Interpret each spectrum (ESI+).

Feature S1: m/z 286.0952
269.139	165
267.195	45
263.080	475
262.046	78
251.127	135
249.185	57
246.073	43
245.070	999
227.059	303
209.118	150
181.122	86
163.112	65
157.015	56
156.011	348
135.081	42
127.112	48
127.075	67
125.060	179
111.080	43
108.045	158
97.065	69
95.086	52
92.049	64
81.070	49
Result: Fragments with one fitting formula: 95.086 C7H11+, 92.049 C6H6N+. tR 168 s.

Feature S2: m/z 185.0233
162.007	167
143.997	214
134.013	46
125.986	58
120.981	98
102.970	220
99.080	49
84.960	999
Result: Reads as calcium adduct ion (CaC5H9N2O3+). Estimated probability 0.93. tR 168 s.

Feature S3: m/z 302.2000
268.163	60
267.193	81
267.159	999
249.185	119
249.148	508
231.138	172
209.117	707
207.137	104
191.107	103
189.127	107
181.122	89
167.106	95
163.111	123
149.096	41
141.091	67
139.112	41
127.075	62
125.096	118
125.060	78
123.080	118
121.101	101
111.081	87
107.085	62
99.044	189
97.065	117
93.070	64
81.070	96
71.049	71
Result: Fragments with one fitting formula: 107.085 C8H11+, 93.070 C7H9+, 81.070 C6H9+. tR 168 s.

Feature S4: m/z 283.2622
265.144	271
261.041	999
247.242	291	C18H31+ (2 H2O lost)
247.169	214
247.132	233
223.133	210
163.148	192
153.128	229	C10H17O+
149.133	277	C11H17+
149.096	191
139.112	218	C9H15O+
135.117	459	C10H15+
133.101	271	C10H13+
125.096	286	C8H13O+
121.101	453
119.086	244	C9H11+
111.081	301	C7H11O+
109.101	384	C8H13+
107.085	413	C8H11+
99.044	238	C5H7O2+
97.101	353	C7H13+
97.065	261	C6H9O+
95.086	545	C7H11+
95.049	240	C6H7O+
93.070	330	C7H9+
89.060	357
85.101	259	C6H13+
85.065	124	C5H9O+
83.086	431	C6H11+
81.070	580	C6H9+
71.086	392	C5H11+
71.050	333	C4H7O+
69.070	507	C5H9+
67.055	211	C5H7+
57.070	530	C4H9+
55.055	292	C4H7+
Result: The ion is C18H35O2+. Estimated probability 1.00. tR 170 s.

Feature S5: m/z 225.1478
225.147	453	C13H21O3+ (precursor)
207.138	578	C13H19O2+ (H2O lost)
207.101	166
189.127	77	C13H17O+ (2 H2O lost)
167.107	77	C10H15O2+ (C3H6O lost)
165.128	128	C11H17O+ (C2H4O2 lost)
165.090	81	C10H13O2+ (C3H8O lost)
162.007	999
161.132	162	C12H17+ (CH2O2 + H2O lost)
161.096	172	C11H13O+ (C2H8O2 lost)
159.969	87
149.096	204	C10H13O+ (C3H8O2 lost)
147.116	87	C11H15+ (C2H6O3 lost)
143.997	401
139.075	85	C8H11O2+ (C5H10O lost)
137.096	162	C9H13O+ (C4H8O2 lost)
133.101	82	C10H13+ (C3H8O3 lost)
123.116	71	C9H15+
123.080	154	C8H11O+
123.044	74	C7H7O2+
121.101	187
119.085	157	C9H11+
111.080	84	C7H11O+
109.101	72	C8H13+
109.065	194	C7H9O+
107.085	184	C8H11+
105.070	80	C8H9+
99.044	243	C5H7O2+
97.065	79	C6H9O+
95.085	211	C7H11+
95.049	163	C6H7O+
93.070	183	C7H9+
85.065	78	C5H9O+
84.960	690
81.070	142	C6H9+
71.049	201	C4H7O+
Result: Ion C13H21O3+, likely [M+H]+ of C13H20O3; structure open. Estimated probability 0.80. tR 170 s.

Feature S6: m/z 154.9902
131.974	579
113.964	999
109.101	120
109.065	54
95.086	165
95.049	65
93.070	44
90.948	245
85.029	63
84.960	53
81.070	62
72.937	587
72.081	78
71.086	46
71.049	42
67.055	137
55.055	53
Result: Reads as iron adduct ion (FeC4H7N2O+). Estimated probability 0.96. tR 171 s.

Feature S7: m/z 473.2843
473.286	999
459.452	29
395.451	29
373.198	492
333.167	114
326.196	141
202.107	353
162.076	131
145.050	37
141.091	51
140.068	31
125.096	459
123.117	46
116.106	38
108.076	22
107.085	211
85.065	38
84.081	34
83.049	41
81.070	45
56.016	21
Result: Formula candidates: C23H41N2O8+, score 0.12. Fragments with one fitting formula: 123.117 C9H15+, 107.085 C8H11+, 84.081 C5H10N+, 81.070 C6H9+. tR 171 s.

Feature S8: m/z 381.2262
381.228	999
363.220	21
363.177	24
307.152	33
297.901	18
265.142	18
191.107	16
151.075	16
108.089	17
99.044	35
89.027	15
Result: Tentative composition C21H33O6+. A better scan would help confirm this. tR 171 s.

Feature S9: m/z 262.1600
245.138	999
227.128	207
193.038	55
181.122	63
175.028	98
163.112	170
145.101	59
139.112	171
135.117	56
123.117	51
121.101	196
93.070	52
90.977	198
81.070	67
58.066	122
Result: Fragments with one fitting formula: 123.117 C9H15+, 81.070 C6H9+, 58.066 C3H8N+. tR 172 s.

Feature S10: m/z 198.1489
198.149	999	C11H20NO2+ (precursor)
180.138	334	C11H18NO+ (H2O lost)
179.106	257
177.085	85
176.013	113
174.985	134
161.096	128
158.002	206
155.070	137
154.123	174	C9H16NO+ (C2H4O lost)
151.039	180
140.047	386
139.075	47	C8H11O2+ (C3H9N lost)
138.091	77	C8H12NO+ (C3H8O lost)
135.117	151	C10H15+ (CH5NO2 lost)
135.080	80	C9H11O+ (C2H9NO lost)
133.101	129	C10H13+ (CH7NO2 lost)
126.092	45	C7H12NO+ (C4H8O lost)
125.060	92	C7H9O2+ (C4H11N lost)
125.003	400
123.080	82	C8H11O+ (C3H9NO lost)
123.044	86
121.101	83
109.101	104	C8H13+ (C3H7NO2 lost)
107.086	162	C8H11+ (C3H9NO2 lost)
106.992	168
100.076	83	C5H10NO+ (C6H10O lost)
95.085	103	C7H11+
95.049	174	C6H7O+
93.070	136	C7H9+
91.054	85	C7H7+
84.045	73	C4H6NO+
81.070	90	C6H9+
74.097	185	C4H12N+
69.070	44	C5H9+
55.055	74	C4H7+
Result: The ion is C11H20NO2+. Estimated probability 0.99. tR 172 s.

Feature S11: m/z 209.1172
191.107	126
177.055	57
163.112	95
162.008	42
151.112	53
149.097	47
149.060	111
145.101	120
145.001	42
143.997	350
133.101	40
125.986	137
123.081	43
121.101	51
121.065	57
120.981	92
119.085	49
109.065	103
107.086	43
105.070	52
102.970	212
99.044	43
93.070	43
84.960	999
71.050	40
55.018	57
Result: The ion is C12H17O3+. A better scan would help confirm this. Some main peaks are unassigned, so the spectrum may be mixed. tR 172 s.

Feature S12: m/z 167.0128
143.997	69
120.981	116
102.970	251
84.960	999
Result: Reads as calcium adduct ion (CaC5H7N2O2+). Estimated probability 0.89. tR 174 s.

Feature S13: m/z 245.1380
245.138	999	C12H21O5+ (precursor)
227.128	444	C12H19O4+ (H2O lost)
209.117	59	C12H17O3+ (2 H2O lost)
205.131	709
191.106	45	C12H15O2+ (3 H2O lost)
189.111	98	C9H17O4+ (C3H4O lost)
185.118	47	C10H17O3+ (C2H4O2 lost)
181.123	162	C11H17O2+ (CH2O2 + H2O lost)
178.120	115
171.102	40	C9H15O3+ (C3H6O2 lost)
167.107	111	C10H15O2+ (C2H6O3 lost)
163.112	408	C11H15O+ (CH6O4 lost)
145.101	141	C11H13+
139.112	432	C9H15O+
139.075	41	C8H11O2+
135.117	254	C10H15+
131.086	37	C10H11+
125.096	148	C8H13O+
125.060	51	C7H9O2+
121.101	780
119.086	61	C9H11+
111.117	118	C8H15+
109.101	51	C8H13+
107.086	166	C8H11+
97.101	141	C7H13+
95.086	132	C7H11+
93.070	215	C7H9+
83.049	41	C5H7O+
81.070	203	C6H9+
79.054	200	C6H7+
71.050	46	C4H7O+
69.070	155	C5H9+
67.055	142	C5H7+
57.034	47	C3H5O+
56.965	55
55.055	50	C4H7+
Result: Ion C12H21O5+, likely [M+H]+ of C12H20O5; structure open. Estimated probability 0.85. tR 174 s.

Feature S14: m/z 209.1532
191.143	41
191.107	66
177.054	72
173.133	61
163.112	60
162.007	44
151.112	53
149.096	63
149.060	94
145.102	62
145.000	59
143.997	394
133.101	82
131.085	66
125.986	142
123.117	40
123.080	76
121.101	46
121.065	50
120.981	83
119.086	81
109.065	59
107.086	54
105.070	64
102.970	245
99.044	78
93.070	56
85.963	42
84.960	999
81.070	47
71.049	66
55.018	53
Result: Ion C13H21O2+, likely [M+H]+ of C13H20O2; structure open. Some main peaks are unassigned, so the spectrum may be mixed. tR 175 s.

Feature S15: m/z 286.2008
269.138	64
268.225	125
253.087	53
251.127	48
249.186	65
240.910	71
222.899	57
202.107	57	C9H16NO4+ (C6H12 lost)
168.138	319	C10H18NO+
157.015	60
156.011	719
143.107	47	C8H15O2+
125.096	83	C8H13O+
123.117	999	C9H15+
123.080	57	C8H11O+
121.101	53
121.065	48	C8H9O+
112.076	47	C6H10NO+
109.101	46	C8H13+
109.065	65	C7H9O+
108.044	226	C6H6NO+
101.060	64	C5H9O2+
99.081	54	C6H11O+
99.044	50	C5H7O2+
95.086	170	C7H11+
93.070	65	C7H9+
92.050	62	C6H6N+
86.060	695	C4H8NO+
84.960	76
83.085	49	C6H11+
83.049	81	C5H7O+
81.070	164	C6H9+
69.070	51	C5H9+
67.055	56	C5H7+
58.066	161	C3H8N+
57.070	63	C4H9+
Result: Tentative composition C15H28NO4+. Estimated probability 0.77. tR 176 s.

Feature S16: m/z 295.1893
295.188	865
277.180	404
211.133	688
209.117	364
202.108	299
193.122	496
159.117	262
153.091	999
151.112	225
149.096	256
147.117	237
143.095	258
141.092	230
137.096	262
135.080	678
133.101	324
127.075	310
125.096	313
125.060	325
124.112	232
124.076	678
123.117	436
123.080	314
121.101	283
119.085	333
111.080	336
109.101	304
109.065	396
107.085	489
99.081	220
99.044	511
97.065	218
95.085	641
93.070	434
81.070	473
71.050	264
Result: Precursor loses H2O to 277.180. Fragments with one fitting formula: 159.117 C12H15+, 147.117 C11H15+, 141.092 C8H13O2+, 133.101 C10H13+, 124.112 C8H14N+, 123.117 C9H15+, 119.085 C9H11+, 109.101 C8H13+, 107.085 C8H11+, 95.085 C7H11+, 93.070 C7H9+, 81.070 C6H9+, 71.050 C4H7O+. tR 176 s.

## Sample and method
Sample origin: Homo sapiens
Acquired on: Q Exactive
Method: C18 positive ESI, Q Exactive
Project: Amerindians UrbanizationGradient
